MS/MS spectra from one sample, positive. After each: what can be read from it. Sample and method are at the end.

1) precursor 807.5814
280.139;10
309.215;3
326.146;21 <C18H23NaO4+•>
329.224;3
357.267;5
358.280;3
381.271;4
415.281;100
416.164;4
416.285;41
417.283;15
418.166;4
418.266;5
419.297;5 <C22H43O7+>
420.164;3
422.289;35
423.280;4
433.298;8
434.289;5
440.240;3
450.315;4
452.322;6
453.330;4 <C28H46NaO3+>
456.301;13
457.312;5
486.099;4
499.248;3
807.589;5
Which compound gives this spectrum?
Ion formula probably C48H80NaO8+. This scan alone may not settle the call. Observed at 1199 s.
Possible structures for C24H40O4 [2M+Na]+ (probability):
  ChenoDeoxyCholic acid, CC(CCC(=O)O)C1CCC2C3C(O)CC4CC(O)CCC4(C)C3CCC12C 14%
  Hyodeoxycholic acid, CC(CCC(=O)O)C1CCC2C3CC(O)C4CC(O)CCC4(C)C3CCC12C 6%
  CC(CCC(=O)O)C1CCC2C3CCC4CC(O)CCC4(C)C3C(O)CC12C 4%
  1beta,3alpha-Dihydroxy-5beta-cholan-24-oic Acid, CC(CCC(=O)O)C1CCC2C3CCC4CC(O)CC(O)C4(C)C3CCC12C 3%
  not listed 73%

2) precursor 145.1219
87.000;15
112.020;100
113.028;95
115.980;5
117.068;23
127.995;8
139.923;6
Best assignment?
Ion formula probably C8H17O2+. Some main peaks are unassigned, so the spectrum may be mixed. Observed at 1200 s.

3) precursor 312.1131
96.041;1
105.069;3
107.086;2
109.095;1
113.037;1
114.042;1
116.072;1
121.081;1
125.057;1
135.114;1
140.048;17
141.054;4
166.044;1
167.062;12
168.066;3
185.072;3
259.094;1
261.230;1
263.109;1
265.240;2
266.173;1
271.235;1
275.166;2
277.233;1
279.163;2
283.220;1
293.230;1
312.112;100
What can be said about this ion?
Ion formula probably C20H14N3O+. Observed at 1207 s.

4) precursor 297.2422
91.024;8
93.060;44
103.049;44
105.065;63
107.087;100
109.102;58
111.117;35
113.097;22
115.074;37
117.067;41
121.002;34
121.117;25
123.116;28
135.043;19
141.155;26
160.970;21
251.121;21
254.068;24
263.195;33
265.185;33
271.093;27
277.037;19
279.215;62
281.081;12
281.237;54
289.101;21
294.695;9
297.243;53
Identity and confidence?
Ion formula probably C18H33O3+. Some main peaks are unassigned, so the spectrum may be mixed. Observed at 1208 s.

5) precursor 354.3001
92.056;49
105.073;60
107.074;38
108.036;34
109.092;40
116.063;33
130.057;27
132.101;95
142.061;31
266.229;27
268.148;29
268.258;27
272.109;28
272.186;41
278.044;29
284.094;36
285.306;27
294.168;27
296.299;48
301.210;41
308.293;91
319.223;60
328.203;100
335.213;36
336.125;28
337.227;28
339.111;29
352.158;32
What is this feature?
Ion formula probably C21H40NO3+. Some main peaks are unassigned, so the spectrum may be mixed. Observed at 1212 s.

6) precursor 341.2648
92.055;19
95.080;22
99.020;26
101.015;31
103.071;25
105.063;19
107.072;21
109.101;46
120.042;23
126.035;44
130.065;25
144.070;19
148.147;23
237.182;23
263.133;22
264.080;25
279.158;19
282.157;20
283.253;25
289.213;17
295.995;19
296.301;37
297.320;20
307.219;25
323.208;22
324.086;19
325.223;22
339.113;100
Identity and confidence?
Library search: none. Formula: undetermined. Small ions: 130.065 C9H8N+, 109.101 C8H13+. Often a marker: 130.065 (indole methylene); isomers are possible. Observed at 1216 s.

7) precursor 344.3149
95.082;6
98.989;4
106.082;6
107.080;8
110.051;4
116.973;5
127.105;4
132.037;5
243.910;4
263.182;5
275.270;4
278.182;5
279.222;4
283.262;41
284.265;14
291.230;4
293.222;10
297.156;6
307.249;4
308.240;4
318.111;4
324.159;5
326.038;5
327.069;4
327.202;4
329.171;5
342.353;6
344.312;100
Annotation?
Ion formula C20H42NO3+; adduct and structure open. Observed at 1220 s.

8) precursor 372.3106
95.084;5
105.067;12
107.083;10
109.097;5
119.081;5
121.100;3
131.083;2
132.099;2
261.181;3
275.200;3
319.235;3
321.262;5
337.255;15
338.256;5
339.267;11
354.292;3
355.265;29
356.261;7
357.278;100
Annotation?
Ion formula probably C21H42NO4+. Some main peaks are unassigned, so the spectrum may be mixed. Observed at 1226 s.

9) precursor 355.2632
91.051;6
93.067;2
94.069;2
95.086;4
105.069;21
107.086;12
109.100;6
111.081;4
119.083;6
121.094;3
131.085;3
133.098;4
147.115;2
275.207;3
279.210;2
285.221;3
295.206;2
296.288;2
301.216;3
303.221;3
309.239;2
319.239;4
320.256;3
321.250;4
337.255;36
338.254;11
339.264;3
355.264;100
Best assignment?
Ion formula probably C24H35O2+. Observed at 1231 s.

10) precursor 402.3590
93.064;2
95.082;3
105.068;2
107.083;3
283.262;100 <C18H35O2+ loss of C5H13NO2>
284.267;22
285.278;3
355.236;2
365.311;4
383.324;10
384.332;4
Which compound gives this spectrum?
Tentatively 2-hexadecanoyloxyethyl-bis(2-hydroxyethyl)-methylazanium, CCCCCCCCCCCCCCCC(=O)OCC[N+](C)(CCO)CCO or a related isomer (C23H48NO4, [M]+). This scan alone may not settle the call. Observed at 1234 s.
Possible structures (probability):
  2-hexadecanoyloxyethyl-bis(2-hydroxyethyl)-methylazanium, CCCCCCCCCCCCCCCC(=O)OCC[N+](C)(CCO)CCO as [M]+ 64%
  2-[2-[2-(methylamino)ethoxy]ethoxy]ethyl hexadecanoate, CCCCCCCCCCCCCCCC(=O)OCCOCCOCCNC as [M+H]+ 3%
  not listed 33%

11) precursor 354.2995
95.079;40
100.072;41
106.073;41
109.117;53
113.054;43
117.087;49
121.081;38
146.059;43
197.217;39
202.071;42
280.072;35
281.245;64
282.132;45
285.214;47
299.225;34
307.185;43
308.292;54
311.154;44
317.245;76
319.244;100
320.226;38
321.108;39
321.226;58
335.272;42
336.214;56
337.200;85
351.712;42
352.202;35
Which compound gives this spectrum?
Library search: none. Formula: undetermined. Losses from the precursor: CH2O2 to 308.292. Observed at 1264 s.

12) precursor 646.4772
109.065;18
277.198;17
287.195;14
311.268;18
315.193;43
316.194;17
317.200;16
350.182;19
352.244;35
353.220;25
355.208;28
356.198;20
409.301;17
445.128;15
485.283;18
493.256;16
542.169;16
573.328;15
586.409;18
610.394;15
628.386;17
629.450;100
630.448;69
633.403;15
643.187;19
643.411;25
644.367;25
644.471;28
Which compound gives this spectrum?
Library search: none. Tentative formulas, best first: C37H64N3O6+ 0.30. Losses from the precursor: NH3 to 629.450. Small ions: 109.065 C7H9O+. Observed at 1291 s.

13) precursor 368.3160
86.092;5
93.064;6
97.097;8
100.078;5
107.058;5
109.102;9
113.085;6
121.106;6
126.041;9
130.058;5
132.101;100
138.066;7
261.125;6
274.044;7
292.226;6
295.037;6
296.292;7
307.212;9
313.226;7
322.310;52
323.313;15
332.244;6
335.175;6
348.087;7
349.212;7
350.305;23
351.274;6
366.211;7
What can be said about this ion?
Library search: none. Tentative formulas, best first: C22H42NO3+ 0.95. The first would be C22H41NO3 as [M+H]+. If C22H42NO3+: assigned ions: 350.305 C22H40NO2+, 322.310 C21H40NO+, 296.292 C19H38NO+, 132.101 C6H14NO2+. Losses from the precursor: H2O to 350.305, CH2O2 to 322.310. Observed at 1296 s.

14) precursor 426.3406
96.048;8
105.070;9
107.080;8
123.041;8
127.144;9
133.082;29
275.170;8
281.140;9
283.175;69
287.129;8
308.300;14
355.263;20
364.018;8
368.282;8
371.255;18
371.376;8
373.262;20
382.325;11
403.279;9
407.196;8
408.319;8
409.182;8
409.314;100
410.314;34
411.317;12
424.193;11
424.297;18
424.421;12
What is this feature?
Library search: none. Formula: undetermined. Losses from the precursor: NH3 to 409.314. Small ions: 107.080 C3H11N2O2+, 105.070 C8H9+. Observed at 1304 s.

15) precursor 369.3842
324.324;47 <C21H42NO+ loss of C2H7N>
325.329;11
326.332;1
369.383;100 <C23H49N2O+ precursor>
Identity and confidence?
[M+H]+ of C23H48N2O; probably Stearamidopropyl dimethylamine, CCCCCCCCCCCCCCCCCC(=O)NCCCN(C)C or a near isomer. Likely class: Fatty Acyls. Observed at 1308 s.
Possible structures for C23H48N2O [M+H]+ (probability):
  Stearamidopropyl dimethylamine, CCCCCCCCCCCCCCCCCC(=O)NCCCN(C)C 80%
  not listed 20%

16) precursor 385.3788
102.090;3
108.044;2
297.288;2
324.324;100 <C21H42NO+ loss of C2H7NO>
325.332;22
327.260;2
366.291;5
368.285;2
383.223;3
385.374;18 <C23H49N2O2+ precursor>
Annotation?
Likely formula C23H48N2O2 ([M+H]+, ion C23H49N2O2+). Observed at 1310 s.
Possible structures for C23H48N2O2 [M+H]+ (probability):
  N,N-dimethyl-3-(octadecanoylamino)propan-1-amine oxide, CCCCCCCCCCCCCCCCCC(=O)NCCC[N+](C)(C)[O-] 20%
  not listed 80%

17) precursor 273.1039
90.909;1
91.048;1
103.053;1 <C8H7+ loss of C10H6N2O>
105.032;3 <C7H5O+ loss of C11H8N2>
105.075;3
109.116;1
111.064;2
113.037;2
121.059;2
139.124;1
140.050;22 <C10H6N+ loss of C8H7NO>
141.047;3
141.121;1
142.065;1 <C10H8N+ loss of C8H5NO>
167.060;11 <C11H7N2+ loss of C7H6O>
168.081;2 <C12H10N+ loss of C6H3NO>
185.076;2
254.296;1
255.084;3
257.086;1
270.081;1
271.102;1
271.251;1
273.103;100 <C18H13N2O+ precursor>
What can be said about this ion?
Likely formula C18H12N2O ([M+H]+, ion C18H13N2O+). This scan alone may not settle the call. Observed at 1318 s.
Possible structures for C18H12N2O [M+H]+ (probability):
  phenyl(9H-pyrido[3,4-b]indol-1-yl)methanone, O=C(c1ccccc1)c1nccc2c1[nH]c1ccccc12 10%
  not listed 90%

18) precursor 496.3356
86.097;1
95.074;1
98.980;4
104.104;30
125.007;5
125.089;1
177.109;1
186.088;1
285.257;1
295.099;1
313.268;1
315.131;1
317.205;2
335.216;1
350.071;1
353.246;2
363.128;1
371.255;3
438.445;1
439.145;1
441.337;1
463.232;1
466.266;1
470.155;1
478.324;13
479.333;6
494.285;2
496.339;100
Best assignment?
Ion formula C24H51NO7P+; adduct and structure open. This scan alone may not settle the call. Observed at 1321 s.

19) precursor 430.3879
271.208;2
311.293;100 <C20H39O2+ loss of C5H13NO2>
312.301;14
364.315;3
368.308;6
430.387;88 <C25H52NO4+ precursor>
Identity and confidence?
Tentatively bis(2-hydroxyethyl)-methyl-(2-octadecanoyloxyethyl)azanium, CCCCCCCCCCCCCCCCCC(=O)OCC[N+](C)(CCO)CCO or a related isomer (C25H52NO4, [M]+). Observed at 1350 s.
Possible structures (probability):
  bis(2-hydroxyethyl)-methyl-(2-octadecanoyloxyethyl)azanium, CCCCCCCCCCCCCCCCCC(=O)OCC[N+](C)(CCO)CCO as [M]+ 62%
  2-(2-prop-2-enoxyethoxy)ethyl octadecanoate, C=CCOCCOCCOC(=O)CCCCCCCCCCCCCCCCC as [M+NH4]+ 4%
  2-[2-[2-(methylamino)ethoxy]ethoxy]ethyl octadecanoate, CCCCCCCCCCCCCCCCCC(=O)OCCOCCOCCNC as [M+H]+ 3%
  not listed 31%

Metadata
Organism: Bacteria (unidentified marine isolate)
Instrument: micrOTOF-Q II
Preparation in this study: Cultures in A1 liquid medium extracted with ethyl acetate; reverse phase C18 LC-MS on micrOTOF-Q II, electrospray positive mode.
Run details: method: C18 reverse phase, ESI positive, micrOTOF-Q II; medium: A1 liquid medium; material: bacterial culture extract; extract: ethyl acetate; insecticidal activity class: C
Title: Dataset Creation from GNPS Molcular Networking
Tags: Marine, Bacteria
Accession: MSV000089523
